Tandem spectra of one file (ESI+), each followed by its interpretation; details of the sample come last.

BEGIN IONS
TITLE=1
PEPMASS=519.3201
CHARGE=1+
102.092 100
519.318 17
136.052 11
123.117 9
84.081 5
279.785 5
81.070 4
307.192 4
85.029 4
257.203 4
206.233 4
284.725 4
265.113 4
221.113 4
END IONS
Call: By mass alone: 123.117 C9H15+, 102.092 C5H12NO+, 84.081 C5H10N+. Formula candidates: C25H48N2O7P+ (score 0.09, explains 69%). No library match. It comes off at 4.0 min.

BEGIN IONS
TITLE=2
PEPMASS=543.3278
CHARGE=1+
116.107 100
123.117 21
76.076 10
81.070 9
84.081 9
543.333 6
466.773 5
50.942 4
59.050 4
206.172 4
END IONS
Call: Formula candidates: C27H47N2O9+ (score 0.65, explains 74%). Under C27H47N2O9+: fragment formulas: 123.117 C9H15+, 116.107 C6H14NO+, 84.081 C5H10N+, 81.070 C6H9+, 76.076 C3H10NO+, 59.050 C3H7O+. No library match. It comes off at 4.1 min.

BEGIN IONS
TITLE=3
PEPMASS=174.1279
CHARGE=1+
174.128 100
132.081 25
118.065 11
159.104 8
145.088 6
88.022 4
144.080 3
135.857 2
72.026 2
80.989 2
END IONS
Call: [M+H]+ of C12H15N, probably 2,2,4-Trimethyl-1,2-dihydroquinoline, CC1=CC(C)(C)Nc2ccccc21. Likely class: Quinolines and derivatives. It comes off at 3.3 min.
Annotated peaks: m/z 118.065 C8H8N+ loss of C4H8; m/z 132.081 C9H10N+ loss of C3H6; m/z 145.088 C10H11N+•; m/z 159.104 C11H13N+•; m/z 174.128 C12H16N+ (precursor)
Chance of each structure for C12H15N [M+H]+: 2,2,4-Trimethyl-1,2-dihydroquinoline, CC1=CC(C)(C)Nc2ccccc21 0.84; something else 0.16

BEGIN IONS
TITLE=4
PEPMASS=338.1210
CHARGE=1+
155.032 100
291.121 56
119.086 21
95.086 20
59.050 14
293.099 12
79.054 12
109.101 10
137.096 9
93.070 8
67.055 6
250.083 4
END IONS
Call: Likely formula C14H21NO7 ([M+Na]+, ion C14H21NNaO7+). It comes off at 4.3 min.
Annotated peaks: m/z 59.050 C3H7O+; m/z 67.055 C5H7+; m/z 79.054 C6H7+; m/z 93.070 C7H9+; m/z 95.086 C7H11+; m/z 109.101 C8H13+; m/z 119.086 C9H11+; m/z 137.096 C9H13O+; m/z 155.032 C5H8NaO4+; m/z 293.099 C13H18NaO6+ loss of CH3NO

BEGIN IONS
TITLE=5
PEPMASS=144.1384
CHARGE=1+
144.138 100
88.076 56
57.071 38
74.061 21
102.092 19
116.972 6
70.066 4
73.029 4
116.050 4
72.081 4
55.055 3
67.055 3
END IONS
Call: Likely formula C8H17NO ([M+H]+, ion C8H18NO+). It comes off at 3.5 min.
Annotated peaks: m/z 55.055 C4H7+ loss of C4H11NO; m/z 57.071 C4H9+ loss of C4H9NO; m/z 67.055 C5H7+ loss of C3H11NO; m/z 70.066 C4H8N+ loss of C4H10O; m/z 72.081 C4H10N+ loss of C4H8O; m/z 74.061 C3H8NO+ loss of C5H10; m/z 88.076 C4H10NO+ loss of C4H8; m/z 102.092 C5H12NO+ loss of C3H6; m/z 144.138 C8H18NO+ (precursor)

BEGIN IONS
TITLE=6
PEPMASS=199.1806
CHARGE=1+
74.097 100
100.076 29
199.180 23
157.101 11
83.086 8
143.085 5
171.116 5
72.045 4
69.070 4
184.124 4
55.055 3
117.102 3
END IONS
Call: Tentatively 3-cyclohexyl-1,1-diethylurea, CCN(CC)C(=O)NC1CCCCC1 or a related isomer (C11H22N2O, [M+H]+). Likely class: Organic carbonic acids and derivatives. It comes off at 4.2 min.
Annotated peaks: m/z 72.045 C3H6NO+; m/z 74.097 C4H12N+; m/z 83.086 C6H11+; m/z 100.076 C5H10NO+ loss of C6H13N; m/z 199.180 C11H23N2O+ (precursor)
Chance of each structure for C11H22N2O [M+H]+: 3-cyclohexyl-1,1-diethylurea, CCN(CC)C(=O)NC1CCCCC1 0.27; something else 0.73

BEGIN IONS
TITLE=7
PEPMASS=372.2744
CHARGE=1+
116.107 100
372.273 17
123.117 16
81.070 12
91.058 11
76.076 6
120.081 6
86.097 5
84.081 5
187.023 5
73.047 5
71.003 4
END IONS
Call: Likely formula C20H37NO5 ([M+H]+, ion C20H38NO5+). Likely class: Fatty Acyls. It comes off at 3.0 min.
Annotated peaks: m/z 76.076 C3H10NO+; m/z 81.070 C6H9+; m/z 84.081 C5H10N+; m/z 86.097 C5H12N+; m/z 116.107 C6H14NO+; m/z 120.081 C8H10N+; m/z 123.117 C9H15+; m/z 372.273 C20H38NO5+ (precursor)
Chance of each structure for C20H37NO5 [M+H]+: CCOC(=O)CCCCC(=O)OC1CC(C)(C)N(CCOC)C(C)(C)C1 (in silico) 0.13; something else 0.87

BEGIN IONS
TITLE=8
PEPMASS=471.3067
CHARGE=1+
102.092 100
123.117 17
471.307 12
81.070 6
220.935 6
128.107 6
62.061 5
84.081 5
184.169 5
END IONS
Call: Tentative composition C24H43N2O7+. It comes off at 3.7 min.
Annotated peaks: m/z 62.061 C2H8NO+; m/z 81.070 C6H9+; m/z 84.081 C5H10N+; m/z 102.092 C5H12NO+; m/z 123.117 C9H15+; m/z 128.107 C7H14NO+; m/z 184.169 C11H22NO+; m/z 471.307 C24H43N2O7+ (precursor)

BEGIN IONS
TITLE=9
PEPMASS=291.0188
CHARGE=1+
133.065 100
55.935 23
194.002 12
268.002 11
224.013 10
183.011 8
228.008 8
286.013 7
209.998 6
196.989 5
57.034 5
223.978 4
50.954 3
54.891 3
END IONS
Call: Likely iron adduct ion: FeC13H12N2ONa+. It comes off at 3.8 min.

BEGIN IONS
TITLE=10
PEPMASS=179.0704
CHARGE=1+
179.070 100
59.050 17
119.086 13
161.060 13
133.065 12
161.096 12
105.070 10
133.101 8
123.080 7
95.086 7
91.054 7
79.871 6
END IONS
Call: Likely formula C10H10O3 ([M+H]+, ion C10H11O3+). It comes off at 3.5 min.
Annotated peaks: m/z 59.050 C3H7O+; m/z 91.054 C7H7+ loss of C3H4O3; m/z 95.086 C7H11+ loss of C3O3; m/z 105.070 C8H9+ loss of C2H2O3; m/z 123.080 C8H11O+ loss of C2O2; m/z 133.065 C9H9O+ loss of CH2O2; m/z 161.060 C10H9O2+ loss of H2O; m/z 179.070 C10H11O3+ (precursor)

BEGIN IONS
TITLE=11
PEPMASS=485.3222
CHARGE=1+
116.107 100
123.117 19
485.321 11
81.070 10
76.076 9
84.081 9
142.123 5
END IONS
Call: Tentative composition C25H45N2O7+. It comes off at 3.9 min.
Annotated peaks: m/z 76.076 C3H10NO+; m/z 81.070 C6H9+; m/z 84.081 C5H10N+; m/z 116.107 C6H14NO+; m/z 123.117 C9H15+; m/z 142.123 C8H16NO+; m/z 485.321 C25H45N2O7+ (precursor)

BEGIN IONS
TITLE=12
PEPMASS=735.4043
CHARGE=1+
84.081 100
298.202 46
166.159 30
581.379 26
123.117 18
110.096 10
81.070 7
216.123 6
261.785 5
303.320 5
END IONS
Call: By mass alone: 166.159 C11H20N+, 84.081 C5H10N+, 81.070 C6H9+. No formula scored well. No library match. It comes off at 2.9 min.

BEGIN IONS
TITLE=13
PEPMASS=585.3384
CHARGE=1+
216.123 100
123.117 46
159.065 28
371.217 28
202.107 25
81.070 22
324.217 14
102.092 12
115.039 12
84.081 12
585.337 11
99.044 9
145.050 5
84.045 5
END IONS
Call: Tentative composition C29H49N2O10+. It comes off at 4.2 min.
Annotated peaks: m/z 81.070 C6H9+; m/z 84.045 C4H6NO+; m/z 84.081 C5H10N+; m/z 99.044 C5H7O2+; m/z 102.092 C5H12NO+; m/z 115.039 C5H7O3+; m/z 123.117 C9H15+; m/z 145.050 C6H9O4+; m/z 159.065 C7H11O4+; m/z 202.107 C9H16NO4+; m/z 216.123 C10H18NO4+; m/z 324.217 C18H30NO4+; m/z 371.217 C18H31N2O6+; m/z 585.337 C29H49N2O10+ (precursor)

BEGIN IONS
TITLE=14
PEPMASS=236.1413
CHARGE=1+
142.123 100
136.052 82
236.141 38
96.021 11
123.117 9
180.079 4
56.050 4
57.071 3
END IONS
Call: By mass alone: 142.123 C8H16NO+, 123.117 C9H15+. No formula scored well. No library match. It comes off at 3.2 min.

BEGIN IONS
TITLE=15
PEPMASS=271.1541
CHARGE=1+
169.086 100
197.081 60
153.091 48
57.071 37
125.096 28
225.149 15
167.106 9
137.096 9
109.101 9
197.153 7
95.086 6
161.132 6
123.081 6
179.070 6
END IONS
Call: Likely formula C14H22O5 ([M+H]+, ion C14H23O5+). It comes off at 4.1 min.
Annotated peaks: m/z 57.071 C4H9+; m/z 95.086 C7H11+; m/z 109.101 C8H13+; m/z 123.081 C8H11O+; m/z 125.096 C8H13O+; m/z 137.096 C9H13O+; m/z 153.091 C9H13O2+; m/z 161.132 C12H17+; m/z 169.086 C9H13O3+; m/z 197.081 C10H13O4+ loss of C4H10O; m/z 197.153 C12H21O2+ loss of C2H2O3; m/z 225.149 C13H21O3+ loss of CH2O2

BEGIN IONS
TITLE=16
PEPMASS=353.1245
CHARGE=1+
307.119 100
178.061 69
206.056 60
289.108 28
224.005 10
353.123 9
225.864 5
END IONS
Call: Tentative composition C18H17N4O4+. It comes off at 3.5 min.
Annotated peaks: m/z 178.061 C8H8N3O2+; m/z 206.056 C9H8N3O3+; m/z 289.108 C17H13N4O+ loss of CH2O2 + H2O; m/z 307.119 C17H15N4O2+ loss of CH2O2; m/z 353.123 C18H17N4O4+ (precursor)

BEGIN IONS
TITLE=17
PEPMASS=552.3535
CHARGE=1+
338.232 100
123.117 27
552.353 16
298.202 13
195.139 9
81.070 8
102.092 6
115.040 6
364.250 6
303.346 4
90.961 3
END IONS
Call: Formula candidates: C30H50NO8+ (score 0.86, explains 85%). Under C30H50NO8+: fragment formulas: 364.250 C21H34NO4+, 338.232 C19H32NO4+, 298.202 C16H28NO4+, 195.139 C12H19O2+, 123.117 C9H15+, 115.040 C5H7O3+, 102.092 C5H12NO+, 81.070 C6H9+. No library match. It comes off at 4.2 min.

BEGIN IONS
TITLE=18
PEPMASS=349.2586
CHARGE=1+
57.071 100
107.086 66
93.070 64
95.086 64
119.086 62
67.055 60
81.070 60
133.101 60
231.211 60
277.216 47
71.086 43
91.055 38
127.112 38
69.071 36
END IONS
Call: By mass alone: 133.101 C10H13+, 127.112 C8H15O+, 119.086 C9H11+, 107.086 C8H11+, 95.086 C7H11+, 93.070 C7H9+, 91.055 C7H7+, 81.070 C6H9+, 71.086 C5H11+, 67.055 C5H7+. No formula scored well. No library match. It comes off at 3.7 min.

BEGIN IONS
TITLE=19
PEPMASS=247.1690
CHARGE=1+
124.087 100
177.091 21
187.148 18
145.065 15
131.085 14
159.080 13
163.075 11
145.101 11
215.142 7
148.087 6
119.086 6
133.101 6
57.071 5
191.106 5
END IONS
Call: Tentative composition C16H23O2+. It comes off at 4.2 min.
Annotated peaks: m/z 57.071 C4H9+; m/z 119.086 C9H11+; m/z 131.085 C10H11+; m/z 133.101 C10H13+; m/z 145.065 C10H9O+; m/z 145.101 C11H13+; m/z 159.080 C11H11O+ loss of C5H12O; m/z 163.075 C10H11O2+ loss of C6H12; m/z 177.091 C11H13O2+ loss of C5H10; m/z 187.148 C14H19+ loss of C2H4O2

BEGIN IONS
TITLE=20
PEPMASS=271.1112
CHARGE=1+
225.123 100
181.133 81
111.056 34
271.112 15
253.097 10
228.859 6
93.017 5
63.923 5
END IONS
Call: Formula candidates: C12H19N2O3S+ (score 0.90, explains 71%). If right, neutral C12H18N2O3S, [M+H]+. Under C12H19N2O3S+: fragments: 225.123 C11H17N2O3+, 181.133 C10H17N2O+, 111.056 C5H7N2O+. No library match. It comes off at 3.1 min.

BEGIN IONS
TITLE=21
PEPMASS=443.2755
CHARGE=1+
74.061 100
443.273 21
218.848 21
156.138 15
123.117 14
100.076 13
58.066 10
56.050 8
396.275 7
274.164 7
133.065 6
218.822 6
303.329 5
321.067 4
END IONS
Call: Likely formula C22H38N2O7 ([M+H]+, ion C22H39N2O7+). It comes off at 4.1 min.
Annotated peaks: m/z 56.050 C3H6N+; m/z 58.066 C3H8N+; m/z 74.061 C3H8NO+; m/z 100.076 C5H10NO+; m/z 123.117 C9H15+; m/z 133.065 C9H9O+; m/z 156.138 C9H18NO+; m/z 443.273 C22H39N2O7+ (precursor)

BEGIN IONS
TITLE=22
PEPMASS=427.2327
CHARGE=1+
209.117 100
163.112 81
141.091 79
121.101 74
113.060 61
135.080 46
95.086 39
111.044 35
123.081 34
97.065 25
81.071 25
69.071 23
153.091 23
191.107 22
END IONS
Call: Likely formula C22H34O8 ([M+H]+, ion C22H35O8+). It comes off at 4.1 min.
Annotated peaks: m/z 69.071 C5H9+; m/z 81.071 C6H9+; m/z 95.086 C7H11+; m/z 97.065 C6H9O+; m/z 111.044 C6H7O2+; m/z 113.060 C6H9O2+; m/z 121.101 C9H13+; m/z 123.081 C8H11O+; m/z 135.080 C9H11O+; m/z 141.091 C8H13O2+; m/z 153.091 C9H13O2+; m/z 163.112 C11H15O+; m/z 191.107 C12H15O2+; m/z 209.117 C12H17O3+
Chance of each structure for C22H34O8 [M+H]+: Botcinin A, CCCCC(O)C=CC(=O)OC1C(C)OC2(C)C(OC(C)=O)C(C)C(=O)OC2C1C 0.26; something else 0.74

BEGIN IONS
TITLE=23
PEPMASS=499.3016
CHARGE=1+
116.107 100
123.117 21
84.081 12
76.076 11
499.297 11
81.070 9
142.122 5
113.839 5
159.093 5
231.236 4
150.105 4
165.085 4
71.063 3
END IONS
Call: By mass alone: 123.117 C9H15+, 116.107 C6H14NO+, 84.081 C5H10N+, 81.070 C6H9+, 76.076 C3H10NO+. No formula scored well. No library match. It comes off at 3.2 min.

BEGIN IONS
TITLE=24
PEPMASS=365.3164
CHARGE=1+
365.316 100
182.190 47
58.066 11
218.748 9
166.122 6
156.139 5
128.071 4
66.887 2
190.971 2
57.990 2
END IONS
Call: Likely formula C22H40N2O2 ([M+H]+, ion C22H41N2O2+). It comes off at 4.1 min.
Annotated peaks: m/z 58.066 C3H8N+; m/z 128.071 C6H10NO2+; m/z 156.139 C9H18NO+; m/z 166.122 C10H16NO+; m/z 182.190 C12H24N+; m/z 365.316 C22H41N2O2+ (precursor)
Chance of each structure for C22H40N2O2 [M+H]+: CCCCCCN1C(=O)C2(CC(C)(C)NC(C)(C)C2)OC12CCCCC2 0.25; CC1(C)CC2(CC(C)(C)N1)OC1(CCCCCCCCCCC1)NC2=O 0.23; CCCCCCCCC1CC2(C1)NC(=O)C1(CC(C)(C)NC(C)(C)C1)O2 0.06; CC1(C)NCCC2(OC3(CCCCCCCCCCC3)NC2=O)C1(C)C 0.05; something else 0.41

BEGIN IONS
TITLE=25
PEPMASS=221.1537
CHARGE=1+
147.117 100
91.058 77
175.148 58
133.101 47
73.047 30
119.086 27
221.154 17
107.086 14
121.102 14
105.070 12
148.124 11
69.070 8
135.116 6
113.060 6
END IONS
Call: Likely formula C14H20O2 ([M+H]+, ion C14H21O2+). It comes off at 3.0 min.
Annotated peaks: m/z 69.070 C5H9+; m/z 105.070 C8H9+; m/z 107.086 C8H11+; m/z 113.060 C6H9O2+; m/z 119.086 C9H11+; m/z 121.102 C9H13+; m/z 133.101 C10H13+ loss of C4H8O2; m/z 135.116 C10H15+ loss of C4H6O2; m/z 147.117 C11H15+ loss of C3H6O2; m/z 148.124 C11H16+•; m/z 175.148 C13H19+ loss of CH2O2; m/z 221.154 C14H21O2+ (precursor)

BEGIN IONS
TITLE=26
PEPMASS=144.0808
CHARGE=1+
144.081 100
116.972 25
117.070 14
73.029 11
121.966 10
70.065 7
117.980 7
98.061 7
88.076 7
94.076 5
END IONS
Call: Ion formula C10H10N+; adduct and structure open. Possibly formed in the source. It comes off at 3.8 min.

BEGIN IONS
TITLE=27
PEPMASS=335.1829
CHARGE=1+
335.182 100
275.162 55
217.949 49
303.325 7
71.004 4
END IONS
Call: Tentative composition C17H28NaO5+. It comes off at 4.2 min.

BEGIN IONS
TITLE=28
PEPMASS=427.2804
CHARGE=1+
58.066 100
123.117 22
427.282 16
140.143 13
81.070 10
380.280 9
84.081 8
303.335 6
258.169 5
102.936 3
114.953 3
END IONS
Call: Likely formula C22H38N2O6 ([M+H]+, ion C22H39N2O6+). It comes off at 3.7 min.
Annotated peaks: m/z 58.066 C3H8N+; m/z 81.070 C6H9+; m/z 84.081 C5H10N+; m/z 123.117 C9H15+; m/z 140.143 C9H18N+; m/z 427.282 C22H39N2O6+ (precursor)

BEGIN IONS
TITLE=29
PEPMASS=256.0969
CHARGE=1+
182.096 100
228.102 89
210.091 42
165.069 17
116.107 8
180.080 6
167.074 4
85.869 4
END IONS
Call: Likely formula C15H13NO3 ([M+H]+, ion C15H14NO3+). It comes off at 3.3 min.
Annotated peaks: m/z 165.069 C13H9+ loss of C2H5NO3; m/z 180.080 C13H10N+ loss of C2H4O3; m/z 182.096 C13H12N+ loss of C2H2O3; m/z 210.091 C14H12NO+ loss of CH2O2; m/z 228.102 C14H14NO2+ loss of CO
Chance of each structure for C15H13NO3 [M+H]+: O=Cc1ccc2n1C(Cc1ccccc1)C(=O)OC2 0.31; something else 0.69

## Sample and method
Listed for the study as a whole: Botrytis cinerea, Bacillus subtilis
Instrument: Q Exactive HF
Method: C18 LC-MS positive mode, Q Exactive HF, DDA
Dataset: Botrytis-Bacillus - Interaction
Tags: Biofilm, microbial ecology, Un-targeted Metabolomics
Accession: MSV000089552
